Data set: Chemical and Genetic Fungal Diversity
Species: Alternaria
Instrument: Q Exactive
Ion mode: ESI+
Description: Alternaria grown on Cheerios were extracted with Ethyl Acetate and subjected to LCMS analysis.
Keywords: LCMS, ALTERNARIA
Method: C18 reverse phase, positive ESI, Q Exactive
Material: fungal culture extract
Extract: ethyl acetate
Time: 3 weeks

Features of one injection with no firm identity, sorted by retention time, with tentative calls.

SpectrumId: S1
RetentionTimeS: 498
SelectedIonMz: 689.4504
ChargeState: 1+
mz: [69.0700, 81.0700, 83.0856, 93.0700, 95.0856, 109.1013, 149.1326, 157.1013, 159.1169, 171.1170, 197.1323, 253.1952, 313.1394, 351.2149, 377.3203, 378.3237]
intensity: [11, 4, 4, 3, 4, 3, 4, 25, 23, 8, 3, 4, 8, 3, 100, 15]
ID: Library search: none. Ranked ion formulas (unconfirmed): C35H66N2O9P+, score 0.09. By mass alone: 171.1170 C13H15+, 159.1169 C12H15+, 157.1013 C12H13+, 69.0700 C5H9+.

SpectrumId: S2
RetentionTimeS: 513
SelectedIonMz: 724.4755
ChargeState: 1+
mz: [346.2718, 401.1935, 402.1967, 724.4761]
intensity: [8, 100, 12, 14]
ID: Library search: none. Ranked ion formulas (unconfirmed): C36H71NO11P+, score 0.54.

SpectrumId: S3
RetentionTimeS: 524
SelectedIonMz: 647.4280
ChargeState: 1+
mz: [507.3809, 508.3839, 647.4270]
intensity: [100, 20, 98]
ann: ["C32H52NaO3+ (C7H8O3 lost)", null, "precursor"]
ID: Ion formula probably C39H60NaO6+. Another ion of the same compound would help confirm this.

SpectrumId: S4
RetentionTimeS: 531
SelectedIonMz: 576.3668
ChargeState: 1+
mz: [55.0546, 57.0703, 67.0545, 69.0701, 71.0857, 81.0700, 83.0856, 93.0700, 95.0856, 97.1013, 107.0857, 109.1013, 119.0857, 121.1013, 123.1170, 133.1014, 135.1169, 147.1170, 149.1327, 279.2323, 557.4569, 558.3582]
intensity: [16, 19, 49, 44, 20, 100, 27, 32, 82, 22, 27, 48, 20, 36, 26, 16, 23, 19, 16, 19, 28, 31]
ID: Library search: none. Ranked ion formulas (unconfirmed): C36H50NO5+, score 0.37. By mass alone: 149.1327 C11H17+, 147.1170 C11H15+, 135.1169 C10H15+, 133.1014 C10H13+, 123.1170 C9H15+, 119.0857 C9H11+, 109.1013 C8H13+, 107.0857 C8H11+, 97.1013 C7H13+, 95.0856 C7H11+, 93.0700 C7H9+, 83.0856 C6H11+, 81.0700 C6H9+, 71.0857 C5H11+, 69.0701 C5H9+, 67.0545 C5H7+, 57.0703 C4H9+, 55.0546 C4H7+.

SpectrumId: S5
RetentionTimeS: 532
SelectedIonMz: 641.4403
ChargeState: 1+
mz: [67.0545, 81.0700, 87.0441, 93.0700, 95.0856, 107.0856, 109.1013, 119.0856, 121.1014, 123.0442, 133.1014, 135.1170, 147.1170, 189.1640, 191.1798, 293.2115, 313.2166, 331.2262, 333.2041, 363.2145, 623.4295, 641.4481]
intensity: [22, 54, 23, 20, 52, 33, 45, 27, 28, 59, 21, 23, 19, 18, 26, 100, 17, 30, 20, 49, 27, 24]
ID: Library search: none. Ranked ion formulas (unconfirmed): C37H62NaO7+, score 0.13. Mass differences fit H2O to 623.4295. By mass alone: 147.1170 C11H15+, 135.1170 C10H15+, 133.1014 C10H13+, 123.0442 C7H7O2+, 119.0856 C9H11+, 109.1013 C8H13+, 107.0856 C8H11+, 95.0856 C7H11+, 93.0700 C7H9+, 87.0441 C4H7O2+, 81.0700 C6H9+, 67.0545 C5H7+.

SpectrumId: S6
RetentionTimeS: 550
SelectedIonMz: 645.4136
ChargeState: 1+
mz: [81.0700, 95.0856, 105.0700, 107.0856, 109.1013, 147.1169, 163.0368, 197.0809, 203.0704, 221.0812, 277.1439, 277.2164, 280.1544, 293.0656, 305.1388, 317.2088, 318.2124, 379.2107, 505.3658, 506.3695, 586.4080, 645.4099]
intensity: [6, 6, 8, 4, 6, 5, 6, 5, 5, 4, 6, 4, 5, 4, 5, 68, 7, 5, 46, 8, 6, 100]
ann: ["C6H9+", "C7H11+", "C8H9+", "C8H11+", "C8H13+", "C11H15+", "C7H8NaO3+", "C10H13O4+", "C12H11O3+", "C12H13O4+", "C16H21O4+", "C18H29O2+", null, null, "C17H21O5+", "C18H30NaO3+", null, null, "C32H50NaO3+ (C7H8O3 lost)", null, null, "precursor"]
ID: Ion formula probably C39H58NaO6+. Another ion of the same compound would help confirm this.

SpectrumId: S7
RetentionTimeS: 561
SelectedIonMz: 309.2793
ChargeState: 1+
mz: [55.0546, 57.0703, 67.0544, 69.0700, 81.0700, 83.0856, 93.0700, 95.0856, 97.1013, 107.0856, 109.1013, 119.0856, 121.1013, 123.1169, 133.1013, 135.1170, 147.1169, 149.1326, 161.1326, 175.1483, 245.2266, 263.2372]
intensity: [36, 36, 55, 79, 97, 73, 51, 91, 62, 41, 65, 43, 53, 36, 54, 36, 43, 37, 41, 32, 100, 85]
ann: ["C4H7+", "C4H9+", "C5H7+", "C5H9+", "C6H9+", "C6H11+", "C7H9+", "C7H11+", "C7H13+", "C8H11+", "C8H13+", "C9H11+ (C11H26O2 lost)", null, "C9H15+ (C11H22O2 lost)", "C10H13+ (C10H24O2 lost)", "C10H15+ (C10H22O2 lost)", "C11H15+ (C9H22O2 lost)", "C11H17+ (C9H20O2 lost)", "C12H17+ (C8H20O2 lost)", null, "C18H29+ (C2H8O2 lost)", "C18H31O+ (C2H6O lost)"]
ID: The ion is C20H37O2+. Class: Fatty Acyls.

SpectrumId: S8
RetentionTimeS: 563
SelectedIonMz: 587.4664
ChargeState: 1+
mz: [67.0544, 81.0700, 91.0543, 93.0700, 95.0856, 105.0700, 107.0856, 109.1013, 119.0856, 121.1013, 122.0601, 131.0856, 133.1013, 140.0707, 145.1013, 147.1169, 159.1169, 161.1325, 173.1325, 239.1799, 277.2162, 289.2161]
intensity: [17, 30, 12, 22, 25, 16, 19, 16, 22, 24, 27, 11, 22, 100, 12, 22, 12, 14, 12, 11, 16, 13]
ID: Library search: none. No confident formula. By mass alone: 173.1325 C13H17+, 161.1325 C12H17+, 159.1169 C12H15+, 147.1169 C11H15+, 145.1013 C11H13+, 140.0707 C7H10NO2+, 133.1013 C10H13+, 131.0856 C10H11+, 122.0601 C7H8NO+, 119.0856 C9H11+, 109.1013 C8H13+, 107.0856 C8H11+, 105.0700 C8H9+, 95.0856 C7H11+, 93.0700 C7H9+, 91.0543 C7H7+, 81.0700 C6H9+, 67.0544 C5H7+.

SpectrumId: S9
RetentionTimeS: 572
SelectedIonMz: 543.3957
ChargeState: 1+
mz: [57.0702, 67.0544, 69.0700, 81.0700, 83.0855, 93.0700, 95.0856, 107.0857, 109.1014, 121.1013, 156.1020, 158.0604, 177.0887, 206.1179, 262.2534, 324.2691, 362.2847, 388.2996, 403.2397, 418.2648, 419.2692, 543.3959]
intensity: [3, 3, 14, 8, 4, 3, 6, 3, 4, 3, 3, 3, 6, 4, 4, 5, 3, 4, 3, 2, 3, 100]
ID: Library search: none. Ranked ion formulas (unconfirmed): C36H51N2O2+, score 0.50. Top candidate: [M+H]+ of C36H50N2O2. If C36H51N2O2+: peaks explained: 419.2692 C27H35N2O2+, 403.2397 C26H31N2O2+, 388.2996 C28H38N+, 362.2847 C26H36N+, 324.2691 C23H34N+, 262.2534 C18H32N+, 206.1179 C12H16NO2+, 158.0604 C10H8NO+, 156.1020 C8H14NO2+, 109.1014 C8H13+, 107.0857 C8H11+, 95.0856 C7H11+, 93.0700 C7H9+, 83.0855 C6H11+, 81.0700 C6H9+, 69.0700 C5H9+, 67.0544 C5H7+, 57.0702 C4H9+.

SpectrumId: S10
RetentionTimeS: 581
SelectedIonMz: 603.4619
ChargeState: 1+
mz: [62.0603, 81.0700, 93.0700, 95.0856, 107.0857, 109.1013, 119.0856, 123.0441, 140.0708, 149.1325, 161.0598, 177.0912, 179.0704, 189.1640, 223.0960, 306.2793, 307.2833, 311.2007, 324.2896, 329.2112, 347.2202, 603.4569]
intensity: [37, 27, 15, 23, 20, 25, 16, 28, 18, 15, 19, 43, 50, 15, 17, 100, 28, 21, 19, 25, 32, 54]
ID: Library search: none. No confident formula. By mass alone: 149.1325 C11H17+, 140.0708 C7H10NO2+, 123.0441 C7H7O2+, 119.0856 C9H11+, 109.1013 C8H13+, 107.0857 C8H11+, 95.0856 C7H11+, 93.0700 C7H9+, 81.0700 C6H9+, 62.0603 C2H8NO+.

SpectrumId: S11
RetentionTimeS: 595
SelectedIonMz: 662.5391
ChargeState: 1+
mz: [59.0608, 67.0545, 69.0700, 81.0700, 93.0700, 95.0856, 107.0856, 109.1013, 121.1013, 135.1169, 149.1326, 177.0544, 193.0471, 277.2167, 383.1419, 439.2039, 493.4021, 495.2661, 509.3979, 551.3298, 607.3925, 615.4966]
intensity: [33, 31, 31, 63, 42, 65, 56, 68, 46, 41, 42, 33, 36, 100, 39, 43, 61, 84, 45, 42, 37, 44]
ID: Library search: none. No confident formula. By mass alone: 149.1326 C11H17+, 135.1169 C10H15+, 109.1013 C8H13+, 107.0856 C8H11+, 95.0856 C7H11+, 93.0700 C7H9+, 81.0700 C6H9+, 69.0700 C5H9+, 67.0545 C5H7+, 59.0608 C2H7N2+.

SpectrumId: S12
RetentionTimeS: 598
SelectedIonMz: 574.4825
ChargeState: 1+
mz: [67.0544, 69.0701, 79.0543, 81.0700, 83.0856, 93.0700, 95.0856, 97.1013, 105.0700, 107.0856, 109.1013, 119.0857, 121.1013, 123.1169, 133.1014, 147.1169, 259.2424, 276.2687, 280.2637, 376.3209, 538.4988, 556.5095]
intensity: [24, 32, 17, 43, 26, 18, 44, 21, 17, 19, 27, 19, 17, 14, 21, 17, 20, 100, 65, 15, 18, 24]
ann: ["C5H7+", "C5H9+", "C6H7+", "C6H9+", "C6H11+", "C7H9+", "C7H11+", "C7H13+", "C8H9+", "C8H11+", "C8H13+", "C9H11+", null, "C9H15+", "C10H13+", "C11H15+", "C19H31+", "C19H34N+", "C18H34NO+", "C24H42NO2+ (C12H22O2 lost)", null, null]
ID: Ion formula probably C36H64NO4+. Another ion of the same compound would help confirm this.

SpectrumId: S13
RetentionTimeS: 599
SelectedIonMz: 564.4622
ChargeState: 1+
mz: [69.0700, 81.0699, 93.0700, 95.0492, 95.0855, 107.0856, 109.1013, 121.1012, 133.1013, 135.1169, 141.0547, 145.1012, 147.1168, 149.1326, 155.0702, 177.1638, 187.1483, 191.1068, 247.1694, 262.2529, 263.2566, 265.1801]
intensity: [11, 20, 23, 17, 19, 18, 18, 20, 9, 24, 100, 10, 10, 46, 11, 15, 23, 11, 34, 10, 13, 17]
ann: ["C5H9+", "C6H9+", "C7H9+", "C6H7O+", "C7H11+", "C8H11+", "C8H13+", null, "C10H13+", "C10H15+", "C7H9O3+", "C11H13+", "C11H15+", "C11H17+", "C8H11O3+", "C13H21+", "C14H19+", "C12H15O2+", "C16H23O2+", "C18H32N+", null, "C16H25O3+"]
ID: Ion formula probably C34H62NO5+. Another ion of the same compound would help confirm this.

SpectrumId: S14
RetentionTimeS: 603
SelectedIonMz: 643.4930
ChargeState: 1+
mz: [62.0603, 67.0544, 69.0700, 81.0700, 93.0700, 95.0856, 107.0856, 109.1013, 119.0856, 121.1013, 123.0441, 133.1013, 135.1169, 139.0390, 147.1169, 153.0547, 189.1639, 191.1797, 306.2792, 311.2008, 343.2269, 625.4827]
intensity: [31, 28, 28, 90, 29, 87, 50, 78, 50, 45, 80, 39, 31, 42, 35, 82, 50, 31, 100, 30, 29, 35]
ann: [null, "C5H7+", "C5H9+", "C6H9+", "C7H9+", "C7H11+", "C8H11+", "C8H13+", "C9H11+", null, "C7H7O2+", "C10H13+", "C10H15+", "C7H7O3+", "C11H15+", "C8H9O3+", "C14H21+", "C14H23+", null, "C21H27O2+", "C22H31O3+", "C40H65O5+ (H2O lost)"]
ID: Ion formula probably C40H67O6+.

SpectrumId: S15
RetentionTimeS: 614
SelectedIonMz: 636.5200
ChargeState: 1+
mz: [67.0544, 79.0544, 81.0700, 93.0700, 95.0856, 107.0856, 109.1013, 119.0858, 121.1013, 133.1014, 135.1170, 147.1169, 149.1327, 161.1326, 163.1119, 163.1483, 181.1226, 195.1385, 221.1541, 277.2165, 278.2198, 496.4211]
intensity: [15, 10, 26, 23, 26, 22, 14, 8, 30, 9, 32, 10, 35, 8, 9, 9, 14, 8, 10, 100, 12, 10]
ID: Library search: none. Ranked ion formulas (unconfirmed): C38H70NO6+, score 0.89. Top candidate: [M+NH4]+ of C38H66O6. If C38H70NO6+: assigned ions: 277.2165 C18H29O2+, 221.1541 C14H21O2+, 195.1385 C12H19O2+, 181.1226 C11H17O2+, 163.1483 C12H19+, 163.1119 C11H15O+, 161.1326 C12H17+, 149.1327 C11H17+, 147.1169 C11H15+, 135.1170 C10H15+, 133.1014 C10H13+, 119.0858 C9H11+, 109.1013 C8H13+, 107.0856 C8H11+, 95.0856 C7H11+, 93.0700 C7H9+, 81.0700 C6H9+, 79.0544 C6H7+, 67.0544 C5H7+.

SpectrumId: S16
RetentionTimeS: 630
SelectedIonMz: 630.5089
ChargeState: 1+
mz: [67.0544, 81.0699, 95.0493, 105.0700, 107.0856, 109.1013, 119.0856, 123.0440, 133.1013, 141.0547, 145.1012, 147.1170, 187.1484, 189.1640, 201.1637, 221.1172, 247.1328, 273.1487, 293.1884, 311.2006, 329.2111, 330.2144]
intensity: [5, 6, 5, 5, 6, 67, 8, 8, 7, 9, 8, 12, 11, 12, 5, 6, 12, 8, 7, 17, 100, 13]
ann: ["C5H7+", "C6H9+", "C6H7O+", "C8H9+", "C8H11+", "C8H13+", "C9H11+", "C7H7O2+", "C10H13+", "C7H9O3+", "C11H13+", "C11H15+", "C14H19+", "C14H21+", "C15H21+", "C13H17O3+", "C15H19O3+", "C17H21O3+", null, "C21H27O2+", "C21H29O3+", null]
ID: C39H68NO5+; most likely C39H64O5 as [M+NH4]+. No structure assigned.

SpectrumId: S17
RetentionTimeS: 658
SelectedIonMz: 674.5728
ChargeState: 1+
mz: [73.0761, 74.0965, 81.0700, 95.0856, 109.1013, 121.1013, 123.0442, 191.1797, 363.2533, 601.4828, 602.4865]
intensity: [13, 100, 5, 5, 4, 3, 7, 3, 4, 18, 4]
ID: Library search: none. Ranked ion formulas (unconfirmed): C42H76NO5+, score 0.57. If C42H76NO5+: assigned ions: 601.4828 C38H65O5+, 363.2533 C22H35O4+, 123.0442 C7H7O2+, 95.0856 C7H11+, 81.0700 C6H9+.

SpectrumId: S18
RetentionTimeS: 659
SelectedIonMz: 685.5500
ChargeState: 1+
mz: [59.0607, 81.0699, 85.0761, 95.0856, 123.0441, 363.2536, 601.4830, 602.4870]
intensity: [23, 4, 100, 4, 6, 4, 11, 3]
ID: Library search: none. Ranked ion formulas (unconfirmed): C42H73N2O5+, score 0.09. By mass alone: 123.0441 C7H7O2+, 85.0761 C4H9N2+, 59.0607 C2H7N2+.

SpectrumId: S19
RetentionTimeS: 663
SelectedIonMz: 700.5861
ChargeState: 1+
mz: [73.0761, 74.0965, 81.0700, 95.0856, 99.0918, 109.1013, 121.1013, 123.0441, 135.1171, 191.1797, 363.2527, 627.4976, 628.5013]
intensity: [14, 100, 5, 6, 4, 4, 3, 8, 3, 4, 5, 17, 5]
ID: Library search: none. No confident formula. By mass alone: 123.0441 C7H7O2+, 95.0856 C7H11+, 81.0700 C6H9+, 74.0965 C4H12N+, 73.0761 C3H9N2+.

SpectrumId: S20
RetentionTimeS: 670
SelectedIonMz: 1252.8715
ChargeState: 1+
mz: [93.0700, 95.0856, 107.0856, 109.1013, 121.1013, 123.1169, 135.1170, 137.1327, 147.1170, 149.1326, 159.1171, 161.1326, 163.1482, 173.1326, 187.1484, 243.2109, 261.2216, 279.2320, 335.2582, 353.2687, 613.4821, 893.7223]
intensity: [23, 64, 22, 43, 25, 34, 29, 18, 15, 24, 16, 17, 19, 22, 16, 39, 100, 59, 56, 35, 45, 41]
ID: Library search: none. No confident formula. By mass alone: 173.1326 C13H17+, 163.1482 C12H19+, 161.1326 C12H17+, 159.1171 C12H15+, 149.1326 C11H17+, 147.1170 C11H15+, 137.1327 C10H17+, 135.1170 C10H15+, 123.1169 C9H15+, 109.1013 C8H13+, 107.0856 C8H11+, 95.0856 C7H11+, 93.0700 C7H9+.

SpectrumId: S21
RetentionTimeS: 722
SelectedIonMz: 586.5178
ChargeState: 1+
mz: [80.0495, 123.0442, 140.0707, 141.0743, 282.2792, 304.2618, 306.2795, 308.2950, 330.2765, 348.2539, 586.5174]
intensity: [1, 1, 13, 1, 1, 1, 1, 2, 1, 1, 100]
ann: ["C5H6N+", "C7H7O2+", "C7H10NO2+", null, "C18H36NO+", "C18H35NNaO+", null, "C20H38NO+", "C20H37NNaO+", null, "precursor"]
ID: C36H69NNaO3+; most likely C36H69NO3 as [M+Na]+. No structure assigned. Class: Fatty Acyls. Another ion of the same compound would help confirm this.
